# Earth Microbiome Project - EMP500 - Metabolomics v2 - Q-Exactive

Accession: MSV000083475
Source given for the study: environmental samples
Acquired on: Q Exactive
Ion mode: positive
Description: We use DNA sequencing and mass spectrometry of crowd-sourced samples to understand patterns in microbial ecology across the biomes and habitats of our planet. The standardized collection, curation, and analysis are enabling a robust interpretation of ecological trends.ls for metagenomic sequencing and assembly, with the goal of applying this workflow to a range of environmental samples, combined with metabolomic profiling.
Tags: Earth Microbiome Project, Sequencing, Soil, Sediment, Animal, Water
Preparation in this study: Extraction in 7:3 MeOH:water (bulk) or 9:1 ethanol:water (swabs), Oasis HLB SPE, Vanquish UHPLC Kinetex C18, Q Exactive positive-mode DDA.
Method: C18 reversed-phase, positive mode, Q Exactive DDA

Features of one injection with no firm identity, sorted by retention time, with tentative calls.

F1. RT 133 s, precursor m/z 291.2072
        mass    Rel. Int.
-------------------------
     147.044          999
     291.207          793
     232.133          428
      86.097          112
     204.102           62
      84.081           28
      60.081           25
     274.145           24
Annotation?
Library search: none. Tentative formulas, best first: C17H27N2O2+, score 0.77. Top candidate: [M+H]+ of C17H26N2O2. Neutral losses: C3H9N to 232.133. Low-mass fragments fit 86.097 C5H12N+.

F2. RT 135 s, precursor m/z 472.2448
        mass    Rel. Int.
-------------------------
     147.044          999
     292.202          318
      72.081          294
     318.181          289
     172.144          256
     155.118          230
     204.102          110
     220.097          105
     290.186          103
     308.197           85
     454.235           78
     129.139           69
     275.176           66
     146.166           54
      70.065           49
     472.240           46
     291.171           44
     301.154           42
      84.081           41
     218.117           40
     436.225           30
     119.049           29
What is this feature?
Tentative composition C25H34N3O6+.

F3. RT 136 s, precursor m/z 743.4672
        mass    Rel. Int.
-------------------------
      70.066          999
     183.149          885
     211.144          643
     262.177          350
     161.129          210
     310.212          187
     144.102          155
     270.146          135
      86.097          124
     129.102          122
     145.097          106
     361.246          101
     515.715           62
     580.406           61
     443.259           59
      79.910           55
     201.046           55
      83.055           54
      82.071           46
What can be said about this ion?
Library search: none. Formula: undetermined. Low-mass fragments fit 161.129 C7H17N2O2+, 145.097 C6H13N2O2+, 144.102 C7H14NO2+, 129.102 C6H13N2O+, 86.097 C5H12N+, 70.066 C4H8N+. Commonly read as 70.066 (proline immonium), though other structures fit.
